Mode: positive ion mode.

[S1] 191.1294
[69.0454]=70 (C3H5N2+ (C7H10N2 lost)) | [81.0453]=251 (C4H5N2+ (C6H10N2 lost)) | [82.0531]=31 | [105.9635]=136 | [123.0920]=1000 (C7H11N2+ (C3H4N2 lost)) | [149.9405]=21 | [167.9505]=21 | [168.0551]=55 | [191.1292]=868 (C10H15N4+ (precursor))
ID: Tentatively 1-(4-imidazol-1-ylbutyl)imidazole, c1cn(CCCCn2ccnc2)cn1 (C10H14N4, [M+H]+). Class: Azoles. Retention time: 709 s.
Chance of each structure for C10H14N4 [M+H]+: 1-(4-imidazol-1-ylbutyl)imidazole, c1cn(CCCCn2ccnc2)cn1 (66%) | 2-[4-(1H-imidazol-2-yl)butyl]-1H-imidazole, c1c[nH]c(CCCCc2ncc[nH]2)n1 (6%) | other (28%)

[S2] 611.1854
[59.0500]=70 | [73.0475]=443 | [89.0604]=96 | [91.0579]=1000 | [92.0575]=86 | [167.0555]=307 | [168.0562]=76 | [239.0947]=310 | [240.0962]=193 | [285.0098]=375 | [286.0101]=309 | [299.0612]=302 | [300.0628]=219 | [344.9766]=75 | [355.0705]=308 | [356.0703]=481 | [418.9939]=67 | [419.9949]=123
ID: Reads as siloxane background ion. Retention time: 715 s.

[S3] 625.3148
[57.0707]=66 (C4H9+) | [59.0499]=99 (C3H7O+) | [73.0292]=52 (C3H5O2+) | [87.0450]=77 (C4H7O2+) | [89.0603]=297 | [102.0681]=51 | [131.0715]=37 (C6H11O3+) | [133.0862]=109 | [303.3125]=55 | [303.3447]=64 | [344.7397]=42 | [443.3621]=39 | [462.5243]=42 | [625.3141]=1000 (C34H50KO8+ (precursor))
ID: [M+K]+ of C34H50O8; a weak lead is Cc1cc(CCC(=O)OCCOCCOCCOC(=O)CCc2cc(C)c(O)c(C(C)(C)C)c2)cc(C(C)(C)C)c1O or something close to it. Another ion of the same compound would help confirm this. Retention time: 723 s.

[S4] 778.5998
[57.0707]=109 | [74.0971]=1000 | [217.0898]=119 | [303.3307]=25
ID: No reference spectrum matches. No formula scored well. Retention time: 727 s.

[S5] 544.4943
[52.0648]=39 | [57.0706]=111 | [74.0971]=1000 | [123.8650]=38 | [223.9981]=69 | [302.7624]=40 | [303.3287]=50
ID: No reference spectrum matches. Tentative formulas, best first: C32H66NO5+ (score 0.73, explains 66%). Retention time: 728 s.

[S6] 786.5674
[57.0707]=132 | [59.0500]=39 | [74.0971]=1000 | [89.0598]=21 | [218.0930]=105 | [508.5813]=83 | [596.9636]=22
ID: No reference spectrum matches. No formula scored well. Retention time: 731 s.

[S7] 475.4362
[57.0706]=320 (C4H9+) | [69.0705]=33 | [71.0862]=288 (C5H11+) | [73.0656]=32 | [74.0970]=25 | [85.1018]=197 (C6H13+) | [87.0447]=255 (C4H7O2+) | [89.0603]=1000 | [107.0495]=31 | [107.0706]=58 (C4H11O3+) | [121.0651]=360 (C8H9O+) | [133.0860]=280 | [151.0965]=60 (C6H15O4+) | [154.0133]=21 | [195.1229]=79 (C8H19O5+) | [207.1013]=114 | [216.1122]=22 | [294.2005]=23
ID: [M+H]+ of C28H58O5; a weak lead is 2-[2-[2-(2-icosoxyethoxy)ethoxy]ethoxy]ethanol, CCCCCCCCCCCCCCCCCCCCOCCOCCOCCOCCO or something close to it. Class: Organooxygen compounds. Retention time: 738 s.
Chance of each structure for C28H58O5 [M+H]+: 2-[2-[2-(2-icosoxyethoxy)ethoxy]ethoxy]ethanol, CCCCCCCCCCCCCCCCCCCCOCCOCCOCCOCCO (56%) | other (44%)

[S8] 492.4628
[57.0706]=257 (C4H9+) | [69.0705]=29 | [71.0862]=276 (C5H11+) | [73.0651]=40 | [74.0971]=123 | [83.0859]=38 | [85.1017]=189 (C6H13+) | [87.0444]=21 | [89.0603]=1000 | [97.1015]=27 | [99.1169]=21 | [107.0706]=74 (C4H11O3+) | [133.0863]=341 | [151.0965]=41 (C6H15O4+) | [177.1121]=47 | [195.1227]=163 (C8H19O5+)
ID: [M+NH4]+ of C28H58O5; a weak lead is 2-[2-[2-(2-icosoxyethoxy)ethoxy]ethoxy]ethanol, CCCCCCCCCCCCCCCCCCCCOCCOCCOCCOCCO or something close to it. Class: Organooxygen compounds. Retention time: 740 s.
Chance of each structure for C28H58O5 [M+NH4]+: 2-[2-[2-(2-icosoxyethoxy)ethoxy]ethoxy]ethanol, CCCCCCCCCCCCCCCCCCCCOCCOCCOCCOCCO (52%) | other (48%)

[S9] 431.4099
[57.0706]=303 (C4H9+) | [69.0704]=22 | [71.0862]=266 (C5H11+) | [83.0861]=24 | [85.1018]=181 (C6H13+) | [89.0602]=1000 | [97.1012]=34 | [107.0706]=63 (C4H11O3+) | [133.0860]=106 | [151.0968]=149 (C6H15O4+) | [217.2407]=49 | [217.2665]=30 | [431.4064]=25 (C26H55O4+ (precursor))
ID: [M+H]+ of C26H54O4; a weak lead is 2-[2-(2-icosoxyethoxy)ethoxy]ethanol, CCCCCCCCCCCCCCCCCCCCOCCOCCOCCO or something close to it. Class: Organooxygen compounds. Retention time: 743 s.
Chance of each structure for C26H54O4 [M+H]+: 2-[2-(2-icosoxyethoxy)ethoxy]ethanol, CCCCCCCCCCCCCCCCCCCCOCCOCCOCCO (66%) | CC(C)CCCC(C)CCCC(C)CCCC(C)CCOCCOCCOCCO (7%) | other (27%)

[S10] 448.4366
[57.0707]=260 (C4H9+) | [69.0705]=28 | [71.0862]=250 (C5H11+) | [73.0654]=25 | [83.0860]=30 | [85.1018]=154 (C6H13+) | [89.0603]=1000 | [97.1015]=25 | [99.1176]=25 | [107.0710]=71 (C4H11O3+) | [133.0863]=155 | [151.0968]=293 (C6H15O4+)
ID: Ion C26H58NO4+, likely [M+NH4]+ of C26H54O4; structure open. Class: Organooxygen compounds. Retention time: 748 s.
Chance of each structure for C26H54O4 [M+NH4]+: 2-[2-(2-icosoxyethoxy)ethoxy]ethanol, CCCCCCCCCCCCCCCCCCCCOCCOCCOCCO (49%) | 1-[2-[2-(2-decoxyethoxy)ethoxy]ethoxy]decane, CCCCCCCCCCOCCOCCOCCOCCCCCCCCCC (7%) | CC(C)CCCC(C)CCOCCOCCOCCOCCC(C)CCCC(C)C (5%) | CC(C)CCCC(C)CCCC(C)CCCC(C)CCOCCOCCOCCO (5%) | other (34%)

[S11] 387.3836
[57.0706]=502 (C4H9+) | [69.0706]=26 | [71.0862]=446 (C5H11+) | [83.0860]=29 | [85.1018]=285 (C6H13+) | [89.0603]=1000 | [97.1017]=21 | [99.1174]=26 | [107.0708]=589 (C4H11O3+) | [169.0351]=144 | [199.1361]=76 | [214.1592]=203 | [303.3228]=27 | [357.2321]=46 | [371.2480]=25 | [372.2529]=43
ID: [M+H]+ of C24H50O3; a weak lead is 2-(2-icosoxyethoxy)ethanol, CCCCCCCCCCCCCCCCCCCCOCCOCCO or something close to it. Class: Organooxygen compounds. Retention time: 749 s.
Chance of each structure for C24H50O3 [M+H]+: 2-(2-icosoxyethoxy)ethanol, CCCCCCCCCCCCCCCCCCCCOCCOCCO (64%) | other (36%)

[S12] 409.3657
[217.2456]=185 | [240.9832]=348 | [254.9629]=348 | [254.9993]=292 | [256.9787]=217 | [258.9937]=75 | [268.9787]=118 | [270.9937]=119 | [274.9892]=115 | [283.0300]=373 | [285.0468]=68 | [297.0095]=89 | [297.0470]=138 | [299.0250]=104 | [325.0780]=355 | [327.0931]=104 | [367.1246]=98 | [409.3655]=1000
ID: The ion is C24H50NaO3+. Another ion of the same compound would help confirm this. Some main peaks are unassigned, so the spectrum may be mixed. Retention time: 749 s.

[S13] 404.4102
[57.0706]=347 (C4H9+) | [69.0704]=29 | [71.0863]=372 (C5H11+) | [74.0970]=66 | [83.0861]=23 | [85.1018]=247 (C6H13+) | [89.0603]=1000 | [97.1017]=27 | [99.1171]=28 | [102.9190]=25 | [107.0707]=848 (C4H11O3+) | [111.1167]=36 | [113.9254]=25 | [143.1668]=22 | [167.0557]=28 | [171.1375]=25 | [219.9767]=70 | [303.3220]=27
ID: [M+NH4]+ of C24H50O3; a weak lead is 2-(2-icosoxyethoxy)ethanol, CCCCCCCCCCCCCCCCCCCCOCCOCCO or something close to it. Retention time: 751 s.
Chance of each structure for C24H50O3 [M+NH4]+: 2-(2-icosoxyethoxy)ethanol, CCCCCCCCCCCCCCCCCCCCOCCOCCO (67%) | other (33%)

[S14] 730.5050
[131.0857]=42 (C10H11+) | [159.1172]=27 | [173.1327]=1000 (C13H17+) | [185.1327]=104 (C14H17+) | [255.2110]=133 (C19H27+) | [413.2678]=24
ID: Best ion formula, uncertain: C46H68NO6+. Class: Prenol lipids. Retention time: 755 s.

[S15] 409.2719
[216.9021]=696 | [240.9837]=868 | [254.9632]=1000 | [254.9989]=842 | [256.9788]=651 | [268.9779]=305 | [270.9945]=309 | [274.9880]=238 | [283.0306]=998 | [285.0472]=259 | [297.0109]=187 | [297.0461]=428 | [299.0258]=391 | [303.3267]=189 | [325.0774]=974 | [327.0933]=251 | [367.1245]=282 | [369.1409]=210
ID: The ion is C22H42KO4+. Another ion of the same compound would help confirm this. Some main peaks are unassigned, so the spectrum may be mixed. Retention time: 755 s.

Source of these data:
Acquired on: Q Exactive HF
This injection: run type: blank
Dataset: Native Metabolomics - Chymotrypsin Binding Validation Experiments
